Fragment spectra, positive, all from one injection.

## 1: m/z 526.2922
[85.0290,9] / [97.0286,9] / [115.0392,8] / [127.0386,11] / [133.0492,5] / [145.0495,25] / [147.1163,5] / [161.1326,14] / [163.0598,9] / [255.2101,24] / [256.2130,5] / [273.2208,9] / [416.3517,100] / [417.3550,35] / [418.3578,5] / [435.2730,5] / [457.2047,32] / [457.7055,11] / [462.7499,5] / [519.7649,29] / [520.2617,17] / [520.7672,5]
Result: Low-mass fragments fit 161.1326 C12H17+, 147.1163 C11H15+, 115.0392 C5H7O3+, 97.0286 C5H5O2+, 85.0290 C4H5O2+. tR 4.5 min.

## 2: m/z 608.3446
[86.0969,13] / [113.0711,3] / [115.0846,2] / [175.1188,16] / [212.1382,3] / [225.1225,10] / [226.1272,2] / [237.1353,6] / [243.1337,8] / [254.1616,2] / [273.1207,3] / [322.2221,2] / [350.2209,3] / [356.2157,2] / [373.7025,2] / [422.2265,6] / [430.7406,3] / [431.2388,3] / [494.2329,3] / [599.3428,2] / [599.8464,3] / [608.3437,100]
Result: Low-mass fragments fit 113.0711 C5H9N2O+, 86.0969 C5H12N+. tR 4.6 min.

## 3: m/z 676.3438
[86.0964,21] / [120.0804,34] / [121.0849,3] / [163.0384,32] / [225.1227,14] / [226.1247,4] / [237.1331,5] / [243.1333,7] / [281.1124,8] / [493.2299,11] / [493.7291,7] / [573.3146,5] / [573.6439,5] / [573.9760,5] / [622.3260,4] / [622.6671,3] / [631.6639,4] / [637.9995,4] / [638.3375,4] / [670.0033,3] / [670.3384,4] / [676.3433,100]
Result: Low-mass fragments fit 120.0804 C8H10N+, 86.0964 C5H12N+. tR 4.6 min.

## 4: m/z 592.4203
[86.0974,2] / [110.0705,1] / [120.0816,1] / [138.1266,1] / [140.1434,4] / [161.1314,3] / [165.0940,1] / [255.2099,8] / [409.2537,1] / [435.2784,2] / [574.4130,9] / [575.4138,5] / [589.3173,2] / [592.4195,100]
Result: Tentative composition C34H58NO7+. A better scan would help confirm this. tR 4.7 min.

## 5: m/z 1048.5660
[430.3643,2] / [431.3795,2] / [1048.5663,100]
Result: Tentative composition C51H86NO21+. A better scan would help confirm this. tR 4.7 min.

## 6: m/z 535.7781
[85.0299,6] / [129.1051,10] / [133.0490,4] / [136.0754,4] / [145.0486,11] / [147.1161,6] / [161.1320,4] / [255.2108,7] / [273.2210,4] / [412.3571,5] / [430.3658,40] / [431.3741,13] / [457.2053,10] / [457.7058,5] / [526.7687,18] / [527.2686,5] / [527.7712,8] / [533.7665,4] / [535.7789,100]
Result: Low-mass fragments fit 161.1320 C12H17+, 136.0754 C8H10NO+. tR 4.7 min.

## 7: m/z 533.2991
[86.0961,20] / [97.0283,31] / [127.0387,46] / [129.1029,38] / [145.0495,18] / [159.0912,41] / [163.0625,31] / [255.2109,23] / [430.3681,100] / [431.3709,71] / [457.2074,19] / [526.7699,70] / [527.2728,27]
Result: Low-mass fragments fit 159.0912 C10H11N2+, 129.1029 C6H13N2O+, 97.0283 C5H5O2+, 86.0961 C5H12N+. tR 4.7 min.

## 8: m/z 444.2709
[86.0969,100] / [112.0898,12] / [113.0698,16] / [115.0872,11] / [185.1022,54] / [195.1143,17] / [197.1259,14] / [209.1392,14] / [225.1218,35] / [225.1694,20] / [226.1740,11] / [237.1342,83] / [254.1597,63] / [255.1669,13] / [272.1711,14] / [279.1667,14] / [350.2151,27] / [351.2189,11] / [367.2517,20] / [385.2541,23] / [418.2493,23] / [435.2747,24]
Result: Low-mass fragments fit 115.0872 C5H11N2O+, 86.0969 C5H12N+. tR 4.9 min.

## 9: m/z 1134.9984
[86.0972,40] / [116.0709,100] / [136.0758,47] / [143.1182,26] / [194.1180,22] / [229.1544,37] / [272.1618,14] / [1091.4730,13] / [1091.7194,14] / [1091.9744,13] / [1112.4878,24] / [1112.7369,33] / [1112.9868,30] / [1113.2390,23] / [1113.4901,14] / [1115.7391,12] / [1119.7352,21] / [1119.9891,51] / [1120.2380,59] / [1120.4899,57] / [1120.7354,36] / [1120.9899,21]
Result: Low-mass fragments fit 143.1182 C7H15N2O+, 136.0758 C8H10NO+, 116.0709 C5H10NO2+. tR 5.1 min.

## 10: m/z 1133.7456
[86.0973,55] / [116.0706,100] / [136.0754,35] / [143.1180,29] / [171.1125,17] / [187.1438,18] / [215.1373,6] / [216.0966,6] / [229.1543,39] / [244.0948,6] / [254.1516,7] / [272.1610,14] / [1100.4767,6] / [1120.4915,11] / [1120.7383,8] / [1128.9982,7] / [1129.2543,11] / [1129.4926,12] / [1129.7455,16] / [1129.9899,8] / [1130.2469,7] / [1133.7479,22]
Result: Low-mass fragments fit 143.1180 C7H15N2O+, 136.0754 C8H10NO+, 116.0706 C5H10NO2+. tR 5.3 min.

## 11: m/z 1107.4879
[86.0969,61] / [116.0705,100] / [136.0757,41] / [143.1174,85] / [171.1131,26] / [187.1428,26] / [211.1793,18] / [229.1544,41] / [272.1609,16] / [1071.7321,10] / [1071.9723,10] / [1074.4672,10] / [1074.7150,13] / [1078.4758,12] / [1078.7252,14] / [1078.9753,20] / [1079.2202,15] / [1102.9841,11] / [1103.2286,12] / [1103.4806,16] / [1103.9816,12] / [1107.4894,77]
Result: Low-mass fragments fit 171.1131 C8H15N2O2+, 136.0757 C8H10NO+, 116.0705 C5H10NO2+, 86.0969 C5H12N+. tR 5.3 min.

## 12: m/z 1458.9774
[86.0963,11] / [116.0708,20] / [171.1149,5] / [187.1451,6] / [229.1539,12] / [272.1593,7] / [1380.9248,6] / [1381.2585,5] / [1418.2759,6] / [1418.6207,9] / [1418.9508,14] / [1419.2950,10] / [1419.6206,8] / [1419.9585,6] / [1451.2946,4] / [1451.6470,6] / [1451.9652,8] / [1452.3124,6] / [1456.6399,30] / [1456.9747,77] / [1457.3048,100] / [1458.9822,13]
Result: Low-mass fragments fit 116.0708 C5H10NO2+, 86.0963 C5H12N+. tR 5.3 min.

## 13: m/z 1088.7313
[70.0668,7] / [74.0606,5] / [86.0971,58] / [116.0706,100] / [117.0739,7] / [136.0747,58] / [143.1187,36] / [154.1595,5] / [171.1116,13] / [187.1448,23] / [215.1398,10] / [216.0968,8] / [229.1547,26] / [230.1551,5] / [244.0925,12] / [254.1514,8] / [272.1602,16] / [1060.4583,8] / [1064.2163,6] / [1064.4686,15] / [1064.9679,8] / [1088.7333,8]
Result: Low-mass fragments fit 116.0706 C5H10NO2+, 86.0971 C5H12N+. tR 5.4 min.

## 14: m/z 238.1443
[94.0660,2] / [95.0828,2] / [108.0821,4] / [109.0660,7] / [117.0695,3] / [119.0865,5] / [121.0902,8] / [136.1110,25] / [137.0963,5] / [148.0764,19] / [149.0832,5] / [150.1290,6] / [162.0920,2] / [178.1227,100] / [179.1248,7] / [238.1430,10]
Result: Ion C13H20NO3+, likely [M+H]+ of C13H19NO3; structure open. A better scan would help confirm this. tR 5.4 min.
Assigned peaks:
  119.0865 C9H11+
  137.0963 C9H13O+
  148.0764 C9H10NO+
  178.1227 C11H16NO+
  238.1430 C13H20NO3+ (precursor)

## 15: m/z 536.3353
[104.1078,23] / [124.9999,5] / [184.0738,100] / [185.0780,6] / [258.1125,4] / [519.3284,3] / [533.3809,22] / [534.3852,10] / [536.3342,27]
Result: Probably PC 18:1, C26H50NO8P, as [M+H]+. tR 6.1 min.
Assigned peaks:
  104.1078 C5H14NO+
  124.9999 C2H6O4P+
  184.0738 C5H15NO4P+
  258.1125 C15H16NO3+
  536.3342 C26H51NO8P+ (precursor)

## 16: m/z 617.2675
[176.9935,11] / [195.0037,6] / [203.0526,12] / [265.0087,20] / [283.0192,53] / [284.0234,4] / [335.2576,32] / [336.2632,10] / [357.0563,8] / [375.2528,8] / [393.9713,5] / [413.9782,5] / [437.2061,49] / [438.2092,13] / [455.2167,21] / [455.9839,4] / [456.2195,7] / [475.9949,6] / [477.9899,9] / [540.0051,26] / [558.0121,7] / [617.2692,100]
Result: Ion C27H47NaO12P+, likely [M+Na]+ of C27H47O12P; structure open. tR 6.2 min.
Assigned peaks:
  195.0037 C3H9NaO6P+
  203.0526 C6H12NaO6+
  265.0087 C6H11NaO8P+
  283.0192 C6H13NaO9P+
  335.2576 C21H35O3+
  357.0563 C9H19NaO11P+
  375.2528 C23H35O4+
  437.2061 C21H35NaO6P+
  455.2167 C21H37NaO7P+
  617.2692 C27H47NaO12P+ (precursor)

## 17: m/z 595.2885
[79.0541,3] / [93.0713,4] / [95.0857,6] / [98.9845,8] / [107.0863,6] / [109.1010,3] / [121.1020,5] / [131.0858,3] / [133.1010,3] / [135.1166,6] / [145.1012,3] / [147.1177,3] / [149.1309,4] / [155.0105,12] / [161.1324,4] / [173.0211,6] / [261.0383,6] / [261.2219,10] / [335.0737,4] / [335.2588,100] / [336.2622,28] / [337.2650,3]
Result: Probably LPI 18:3, C27H47O12P, as [M+H]+. tR 6.3 min.
Assigned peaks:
  95.0857 C7H11+
  98.9845 H4O4P+
  107.0863 C8H11+
  121.1020 C9H13+
  135.1166 C10H15+
  155.0105 C3H8O5P+
  173.0211 C3H10O6P+
  261.2219 C18H29O+
  335.2588 C21H35O3+

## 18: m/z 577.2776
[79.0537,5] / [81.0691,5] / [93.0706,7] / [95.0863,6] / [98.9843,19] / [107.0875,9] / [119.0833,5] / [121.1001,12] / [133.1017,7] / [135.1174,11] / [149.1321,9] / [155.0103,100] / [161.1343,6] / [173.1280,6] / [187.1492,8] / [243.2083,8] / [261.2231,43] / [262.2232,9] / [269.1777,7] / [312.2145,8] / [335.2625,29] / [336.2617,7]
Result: Tentatively the lipid LPI 18:3 (C27H47O12P, [M+H-H2O]+). This ion alone may not settle the call. tR 6.3 min.
Assigned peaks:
  79.0537 C6H7+
  81.0691 C6H9+
  93.0706 C7H9+
  95.0863 C7H11+
  98.9843 H4O4P+
  133.1017 C10H13+
  135.1174 C10H15+
  149.1321 C11H17+
  155.0103 C3H8O5P+
  187.1492 C14H19+

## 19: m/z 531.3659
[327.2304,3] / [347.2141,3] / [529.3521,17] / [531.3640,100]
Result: Ion C30H52NaO6+, likely [M+Na]+ of C30H52O6; structure open. tR 6.4 min.

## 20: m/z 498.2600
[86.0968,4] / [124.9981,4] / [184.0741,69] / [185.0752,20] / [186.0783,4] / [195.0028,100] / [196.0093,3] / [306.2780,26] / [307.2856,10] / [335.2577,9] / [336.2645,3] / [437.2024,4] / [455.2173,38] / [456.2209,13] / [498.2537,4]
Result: Tentatively the lipid LPE 18:3 (C23H42NO7P, [M+Na]+). tR 6.5 min.
Assigned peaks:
  86.0968 C5H12N+
  195.0028 C3H9NaO6P+
  306.2780 C18H37NNaO+
  335.2577 C21H35O3+
  455.2173 C21H37NaO7P+
  498.2537 C23H42NNaO7P+ (precursor)

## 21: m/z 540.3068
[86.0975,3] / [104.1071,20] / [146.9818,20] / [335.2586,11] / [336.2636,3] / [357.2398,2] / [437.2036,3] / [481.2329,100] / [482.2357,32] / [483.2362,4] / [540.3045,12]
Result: Ion C26H48NNaO7P+, likely [M+Na]+ of C26H48NO7P; structure open. Likely class: Glycerophospholipids. tR 6.5 min.
Assigned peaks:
  104.1071 C5H14NO+
  146.9818 C2H5NaO4P+
  335.2586 C21H35O3+
  481.2329 C23H39NaO7P+
  540.3045 C26H48NNaO7P+ (precursor)

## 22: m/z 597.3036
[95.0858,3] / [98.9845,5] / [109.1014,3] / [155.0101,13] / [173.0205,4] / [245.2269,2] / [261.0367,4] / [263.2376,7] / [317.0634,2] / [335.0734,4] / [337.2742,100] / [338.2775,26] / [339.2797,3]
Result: Tentatively the lipid LPI 18:2 (C27H49O12P, [M+H]+). tR 6.5 min.
Assigned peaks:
  98.9845 H4O4P+
  155.0101 C3H8O5P+
  263.2376 C18H31O+
  337.2742 C21H37O3+

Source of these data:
Source given for the study: food metagenome
MS platform: maXis
Run details: material: tomato; extract: ethanol; method: C18 reversed-phase UHPLC, maXis Impact, positive mode
Data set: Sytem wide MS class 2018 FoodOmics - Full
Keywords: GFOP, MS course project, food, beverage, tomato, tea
